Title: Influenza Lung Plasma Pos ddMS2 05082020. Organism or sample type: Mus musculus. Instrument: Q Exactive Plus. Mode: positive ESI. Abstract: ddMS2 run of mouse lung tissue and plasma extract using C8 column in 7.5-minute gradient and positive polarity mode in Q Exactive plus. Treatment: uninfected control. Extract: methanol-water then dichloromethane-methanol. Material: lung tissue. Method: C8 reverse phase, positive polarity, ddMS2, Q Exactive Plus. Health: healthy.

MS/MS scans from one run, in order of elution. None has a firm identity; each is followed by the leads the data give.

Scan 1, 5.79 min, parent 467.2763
# tall (>50%)
313.274
# medium (10-50%)
57.071 [C4H9+] / 67.055 [C5H7+] / 71.086 [C5H11+] / 81.071 [C6H9+] / 85.102 [C6H13+] / 95.086 [C7H11+] / 98.985 [H4O4P+] / 155.010 [C3H8O5P+] / 449.266
Which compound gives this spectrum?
Tentative composition C22H44O8P+.

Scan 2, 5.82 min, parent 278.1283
# tall (>50%)
278.129 [C17H16N3O+ precursor]
# medium (10-50%)
173.071 [C10H9N2O+] / 200.082 [C11H10N3O+ (piece *Cc1nc(-c2ccc(O)cc2)cnc1N)]
# short (<10%)
91.055 [C7H7+ benzyl/tropylium] / 115.964 / 132.045 [C8H6NO+] / 133.052 [C8H7NO+•] / 146.060 [C9H8NO+] / 213.924 / 236.173
Annotation?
[M+H]+ of C17H15N3O, probably Coelenteramine, Nc1ncc(-c2ccc(O)cc2)nc1Cc1ccccc1. Class: Phenols.
Structure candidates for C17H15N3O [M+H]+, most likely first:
  Coelenteramine, Nc1ncc(-c2ccc(O)cc2)nc1Cc1ccccc1 72%
  other 28%

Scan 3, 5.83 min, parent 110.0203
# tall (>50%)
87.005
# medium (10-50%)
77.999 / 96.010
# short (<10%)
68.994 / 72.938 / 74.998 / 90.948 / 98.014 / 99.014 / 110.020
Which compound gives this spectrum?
Reads as magnesium adduct ion (MgC2H4N3O+). This scan alone may not settle the call.

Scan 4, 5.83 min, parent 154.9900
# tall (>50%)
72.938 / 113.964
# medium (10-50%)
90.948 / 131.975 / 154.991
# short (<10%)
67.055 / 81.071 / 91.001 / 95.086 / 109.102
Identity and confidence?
Reads as inorganic or metal-containing ion.

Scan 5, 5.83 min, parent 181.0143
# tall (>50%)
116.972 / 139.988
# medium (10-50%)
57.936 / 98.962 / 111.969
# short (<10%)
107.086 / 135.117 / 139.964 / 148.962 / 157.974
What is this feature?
Reads as inorganic or metal-containing ion.

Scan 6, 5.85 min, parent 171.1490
# tall (>50%)
72.045 [C3H6NO+ (C6H13N lost)] / 89.072 [C3H9N2O+ (C6H10 lost)] / 171.150 [C9H19N2O+ precursor]
# medium (10-50%)
55.055 [C4H7+] / 83.086 [C6H11+ (C3H8N2O lost)] / 84.045 [C4H6NO+ (C5H13N lost)] / 88.953 / 130.050
# short (<10%)
69.071 [C5H9+] / 106.964
Annotation?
[M+H]+ of C9H18N2O; best candidate, uncertain: 3-Cyclohexyl-1,1-dimethylurea, CN(C)C(=O)NC1CCCCC1.
Structure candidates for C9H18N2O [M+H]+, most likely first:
  3-Cyclohexyl-1,1-dimethylurea, CN(C)C(=O)NC1CCCCC1 54%
  other 46%

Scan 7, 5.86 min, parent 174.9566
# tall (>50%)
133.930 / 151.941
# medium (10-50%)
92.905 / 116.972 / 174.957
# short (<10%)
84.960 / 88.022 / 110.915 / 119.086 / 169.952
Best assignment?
Reads as inorganic or metal-containing ion.

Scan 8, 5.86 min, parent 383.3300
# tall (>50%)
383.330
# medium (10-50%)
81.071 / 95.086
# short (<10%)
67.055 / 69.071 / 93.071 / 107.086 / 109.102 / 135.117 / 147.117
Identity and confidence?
Tentative formulas, best first: C27H43O+ (87% of fragment height). If C27H43O+: assigned ions: 147.117 C11H15+, 135.117 C10H15+, 109.102 C8H13+, 107.086 C8H11+, 95.086 C7H11+, 93.071 C7H9+, 81.071 C6H9+, 69.071 C5H9+, 67.055 C5H7+. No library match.

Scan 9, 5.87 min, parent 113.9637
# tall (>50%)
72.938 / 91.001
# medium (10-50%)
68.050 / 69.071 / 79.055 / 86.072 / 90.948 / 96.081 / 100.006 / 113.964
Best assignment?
Reads as iron adduct ion (FeC2H4NO+).

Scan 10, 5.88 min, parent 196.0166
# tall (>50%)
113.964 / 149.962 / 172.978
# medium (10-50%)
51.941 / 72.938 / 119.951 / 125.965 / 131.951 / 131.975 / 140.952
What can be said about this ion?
Reads as inorganic or metal-containing ion.

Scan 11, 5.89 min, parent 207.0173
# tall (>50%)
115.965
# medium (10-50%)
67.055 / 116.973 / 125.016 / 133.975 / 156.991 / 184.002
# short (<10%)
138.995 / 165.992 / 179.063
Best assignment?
Reads as inorganic or metal-containing ion. This scan alone may not settle the call.

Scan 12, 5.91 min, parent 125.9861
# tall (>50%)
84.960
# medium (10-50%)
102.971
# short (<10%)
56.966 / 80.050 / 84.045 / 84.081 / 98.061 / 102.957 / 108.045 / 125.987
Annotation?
Reads as calcium adduct ion (CaC3H4NO2+).

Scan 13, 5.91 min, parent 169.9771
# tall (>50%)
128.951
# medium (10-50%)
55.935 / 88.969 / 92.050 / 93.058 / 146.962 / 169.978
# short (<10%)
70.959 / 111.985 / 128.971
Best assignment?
Reads as inorganic or metal-containing ion.

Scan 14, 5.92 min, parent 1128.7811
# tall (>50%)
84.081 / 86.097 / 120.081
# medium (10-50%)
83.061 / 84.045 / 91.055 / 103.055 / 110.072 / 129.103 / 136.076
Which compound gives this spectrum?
Low-mass fragments fit 136.076 C8H10NO+, 129.103 C6H13N2O+, 120.081 C8H10N+, 110.072 C5H8N3+, 103.055 C8H7+, 91.055 C7H7+, 86.097 C5H12N+, 84.081 C5H10N+, 84.045 C4H6NO+, 83.061 C4H7N2+. No formula scored well. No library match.

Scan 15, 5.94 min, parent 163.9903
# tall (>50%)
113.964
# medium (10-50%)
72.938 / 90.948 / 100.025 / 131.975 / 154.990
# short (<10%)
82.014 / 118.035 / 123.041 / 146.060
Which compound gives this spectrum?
Reads as iron adduct ion (FeC5H6N3+).
